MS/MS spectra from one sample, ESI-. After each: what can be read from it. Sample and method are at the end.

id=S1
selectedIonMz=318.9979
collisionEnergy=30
mz:96.959 ab:100 HO4S-
mz:127.003 ab:1
mz:129.018 ab:6 C5H5O4-
mz:221.030 ab:3
Annotation: C7H11O12S-; most likely C7H12O12S as [M-H]-. No structure assigned. Estimated probability 0.81. Elutes at 9.9 min.
Chance of each structure for C7H12O12S [M-H]-: O=C(O)C(O)C(O)C(O)C(OS(=O)(=O)O)C(O)C(=O)O (in silico), p=9% | O=C(O)C(O)C(O)C(OS(=O)(=O)O)C(O)C(O)C(=O)O (in silico), p=6% | other, p=85%

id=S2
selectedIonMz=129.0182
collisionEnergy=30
mz:57.033 ab:100 C3H5O-
mz:64.571 ab:78
mz:94.004 ab:71
mz:107.398 ab:88
Annotation: Ion formula probably C5H5O4-. This scan alone may not settle the call. Estimated probability 0.75. Elutes at 9.8 min.

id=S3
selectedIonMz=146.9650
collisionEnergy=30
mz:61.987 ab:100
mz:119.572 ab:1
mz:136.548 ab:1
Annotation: Reads as inorganic or metal-containing ion. This scan alone may not settle the call. Estimated probability 0.78. Elutes at 10.0 min.

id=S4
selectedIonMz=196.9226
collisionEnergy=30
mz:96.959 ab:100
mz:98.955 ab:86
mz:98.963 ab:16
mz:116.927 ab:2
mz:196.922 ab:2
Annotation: Reads as inorganic or metal-containing ion. Estimated probability 0.80. Elutes at 9.9 min.

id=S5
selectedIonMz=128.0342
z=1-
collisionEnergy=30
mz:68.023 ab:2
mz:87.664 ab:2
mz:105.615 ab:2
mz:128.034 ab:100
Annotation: Ion formula probably C5H6NO3-. This scan alone may not settle the call. Elutes at 9.9 min.

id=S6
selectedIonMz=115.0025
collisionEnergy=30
mz:54.193 ab:7
mz:54.651 ab:7
mz:71.013 ab:100 C3H3O2-
mz:102.988 ab:15
Annotation: C4H3O4-; most likely C4H4O4 as [M-H]-. No structure assigned. This scan alone may not settle the call. Estimated probability 0.82. Elutes at 10.0 min.
Chance of each structure for C4H4O4 [M-H]-: Fumaric acid, O=C(O)C=CC(=O)O, p=30% | other, p=70%

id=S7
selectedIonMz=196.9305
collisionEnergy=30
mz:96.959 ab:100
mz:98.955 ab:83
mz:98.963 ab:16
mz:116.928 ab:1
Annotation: Reads as inorganic or metal-containing ion. Estimated probability 0.80. The spectrum may be mixed. Elutes at 9.9 min.

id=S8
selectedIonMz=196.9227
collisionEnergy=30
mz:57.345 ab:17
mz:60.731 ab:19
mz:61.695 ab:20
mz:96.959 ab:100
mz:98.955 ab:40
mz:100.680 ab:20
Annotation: Reads as inorganic or metal-containing ion. Estimated probability 0.80. Elutes at 10.0 min.

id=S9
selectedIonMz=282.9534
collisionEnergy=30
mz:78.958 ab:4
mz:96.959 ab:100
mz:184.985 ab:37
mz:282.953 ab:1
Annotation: Reads as inorganic or metal-containing ion. Estimated probability 0.80. Elutes at 10.0 min.

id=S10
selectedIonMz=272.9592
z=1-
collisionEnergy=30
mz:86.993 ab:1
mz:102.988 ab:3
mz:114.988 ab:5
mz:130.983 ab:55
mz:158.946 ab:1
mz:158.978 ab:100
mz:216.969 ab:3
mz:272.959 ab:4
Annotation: Reads as inorganic or metal-containing ion. Estimated probability 0.80. Elutes at 10.0 min.

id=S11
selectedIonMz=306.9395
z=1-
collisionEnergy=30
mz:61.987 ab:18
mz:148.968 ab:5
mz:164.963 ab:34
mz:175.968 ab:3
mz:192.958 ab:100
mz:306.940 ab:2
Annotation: Reads as inorganic or metal-containing ion. Estimated probability 0.80. Elutes at 10.0 min.

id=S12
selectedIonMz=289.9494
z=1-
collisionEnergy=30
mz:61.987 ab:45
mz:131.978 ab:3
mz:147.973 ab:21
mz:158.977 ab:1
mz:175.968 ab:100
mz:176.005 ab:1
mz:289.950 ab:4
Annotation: Reads as inorganic or metal-containing ion. Estimated probability 0.80. Elutes at 10.0 min.

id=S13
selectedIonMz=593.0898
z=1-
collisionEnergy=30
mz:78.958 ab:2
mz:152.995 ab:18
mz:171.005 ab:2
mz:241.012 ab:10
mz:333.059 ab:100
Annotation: Formula candidates: C22H26O17P- 0.60. If right, neutral C22H27O17P, [M-H]-. Elutes at 9.7 min.

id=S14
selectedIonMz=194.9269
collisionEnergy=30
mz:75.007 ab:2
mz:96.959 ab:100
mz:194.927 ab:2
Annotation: Reads as inorganic or metal-containing ion. This scan alone may not settle the call. Estimated probability 0.78. Elutes at 10.0 min.

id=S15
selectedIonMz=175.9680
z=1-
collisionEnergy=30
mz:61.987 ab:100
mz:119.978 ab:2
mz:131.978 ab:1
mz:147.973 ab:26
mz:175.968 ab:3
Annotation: Reads as inorganic or metal-containing ion. Estimated probability 0.80. Elutes at 10.0 min.

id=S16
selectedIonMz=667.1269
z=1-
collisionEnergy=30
mz:78.958 ab:3
mz:152.995 ab:28 C3H6O5P-
mz:171.006 ab:3
mz:241.012 ab:16
mz:333.060 ab:100
Annotation: Ion formula probably C18H37O22P2-. Estimated probability 0.52. Elutes at 9.8 min.

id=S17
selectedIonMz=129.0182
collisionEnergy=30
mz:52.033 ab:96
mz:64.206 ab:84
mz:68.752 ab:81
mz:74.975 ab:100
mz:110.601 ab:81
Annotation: Ion formula probably C5H5O4-. This scan alone may not settle the call. Much of the strong signal is not assigned to this ion. Elutes at 9.7 min.

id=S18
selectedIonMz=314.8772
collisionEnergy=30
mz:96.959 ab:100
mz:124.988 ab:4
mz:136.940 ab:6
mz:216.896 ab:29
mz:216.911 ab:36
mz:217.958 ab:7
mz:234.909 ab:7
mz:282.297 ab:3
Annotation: Reads as inorganic or metal-containing ion. Estimated probability 0.80. Elutes at 9.9 min.

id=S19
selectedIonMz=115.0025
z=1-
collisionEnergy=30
mz:71.013 ab:100 C3H3O2-
mz:98.768 ab:7
mz:115.003 ab:9 precursor
Annotation: C4H3O4-; most likely C4H4O4 as [M-H]-. No structure assigned. This scan alone may not settle the call. Estimated probability 0.74. Elutes at 9.7 min.
Chance of each structure for C4H4O4 [M-H]-: Fumaric acid, O=C(O)C=CC(=O)O, p=28% | 3-hydroxy-4-oxobut-2-enoic acid, O=CC(O)=CC(=O)O, p=3% | other, p=69%

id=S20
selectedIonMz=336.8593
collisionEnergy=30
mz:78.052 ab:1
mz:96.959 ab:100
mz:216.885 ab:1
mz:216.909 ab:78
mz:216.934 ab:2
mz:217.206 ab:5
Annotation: Reads as inorganic or metal-containing ion. This scan alone may not settle the call. Estimated probability 0.78. Elutes at 9.9 min.

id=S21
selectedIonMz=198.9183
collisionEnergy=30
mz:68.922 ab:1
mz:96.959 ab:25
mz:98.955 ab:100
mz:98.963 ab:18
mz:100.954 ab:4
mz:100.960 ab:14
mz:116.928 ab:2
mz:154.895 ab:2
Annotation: Reads as inorganic or metal-containing ion. Estimated probability 0.80. Elutes at 9.9 min.

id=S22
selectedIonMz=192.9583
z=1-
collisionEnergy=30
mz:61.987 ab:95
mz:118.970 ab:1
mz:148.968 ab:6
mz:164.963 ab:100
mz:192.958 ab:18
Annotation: Reads as inorganic or metal-containing ion. This scan alone may not settle the call. Estimated probability 0.78. Elutes at 10.0 min.

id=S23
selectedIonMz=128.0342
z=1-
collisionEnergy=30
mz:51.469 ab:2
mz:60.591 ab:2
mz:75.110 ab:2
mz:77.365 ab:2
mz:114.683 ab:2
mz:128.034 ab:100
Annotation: Ion formula probably C5H6NO3-. This scan alone may not settle the call. Elutes at 9.8 min.

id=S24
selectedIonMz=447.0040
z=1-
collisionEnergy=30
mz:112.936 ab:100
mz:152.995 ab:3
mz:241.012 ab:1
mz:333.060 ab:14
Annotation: Reads as inorganic or metal-containing ion. Estimated probability 0.80. Elutes at 9.8 min.

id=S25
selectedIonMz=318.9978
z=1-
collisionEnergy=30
mz:58.196 ab:2
mz:76.386 ab:2
mz:82.833 ab:2
mz:96.959 ab:100 HO4S-
mz:124.471 ab:2
mz:148.583 ab:2
mz:218.021 ab:4
Annotation: C7H11O12S-; most likely C7H12O12S as [M-H]-. No structure assigned. This scan alone may not settle the call. Estimated probability 0.75. Elutes at 9.9 min.
Chance of each structure for C7H12O12S [M-H]-: O=C(O)C(O)C(O)C(O)C(OS(=O)(=O)O)C(O)C(=O)O (in silico), p=6% | O=C(O)C(O)C(O)C(OS(=O)(=O)O)C(O)C(O)C(=O)O (in silico), p=4% | other, p=90%

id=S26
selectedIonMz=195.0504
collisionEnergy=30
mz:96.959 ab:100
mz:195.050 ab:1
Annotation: Ion formula C6H11O7-; adduct and structure open. This scan alone may not settle the call. Much of the strong signal is not assigned to this ion. The spectrum may be mixed. Elutes at 10.0 min.

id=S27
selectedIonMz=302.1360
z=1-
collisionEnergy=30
mz:71.013 ab:23 C3H3O2-
mz:99.055 ab:12 C4H7N2O-
mz:100.039 ab:12 C4H6NO2-
mz:117.066 ab:10 C4H9N2O2-
mz:140.071 ab:5 C7H10NO2-
mz:182.093 ab:26 C8H12N3O2-
mz:186.124 ab:26
mz:200.104 ab:15
mz:201.088 ab:9 C8H13N2O4-
mz:212.104 ab:19
mz:240.136 ab:18 C11H18N3O3-
mz:258.146 ab:8 C11H20N3O4-
mz:284.125 ab:100 C12H18N3O5-
mz:302.136 ab:18 precursor
Annotation: Tentatively Nicotianamine, NC(CCNC(CCN1CCC1C(=O)O)C(=O)O)C(=O)O (C12H21N3O6, [M-H]-). Estimated probability 0.54. Elutes at 10.0 min.
Chance of each structure for C12H21N3O6 [M-H]-: Nicotianamine, NC(CCNC(CCN1CCC1C(=O)O)C(=O)O)C(=O)O, p=54% | other, p=46%

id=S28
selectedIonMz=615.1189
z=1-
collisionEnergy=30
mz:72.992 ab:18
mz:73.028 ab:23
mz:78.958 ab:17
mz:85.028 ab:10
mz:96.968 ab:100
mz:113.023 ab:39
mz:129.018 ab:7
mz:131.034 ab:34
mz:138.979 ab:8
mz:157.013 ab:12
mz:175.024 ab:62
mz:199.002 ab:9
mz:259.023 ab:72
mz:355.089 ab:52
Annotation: Small ions: 73.028 C3H5O2-, 72.992 C2HO3-. Formula candidates: C18H32O21P- 0.39; C36H24O8P- 0.34. Elutes at 9.7 min.

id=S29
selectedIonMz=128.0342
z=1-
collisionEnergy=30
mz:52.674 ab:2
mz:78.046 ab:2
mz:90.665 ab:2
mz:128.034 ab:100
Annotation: Ion formula C5H6NO3-; adduct and structure open. This scan alone may not settle the call. Elutes at 9.9 min.

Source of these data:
Organism: Arabidopsis thaliana
Instrument: Thermo Q Exactive HF hybrid Orbitrap
Material: plant tissue
Method: HILIC amide, negative mode
Study: Arabidopsis Nit1 knockout metabolomics
Accession: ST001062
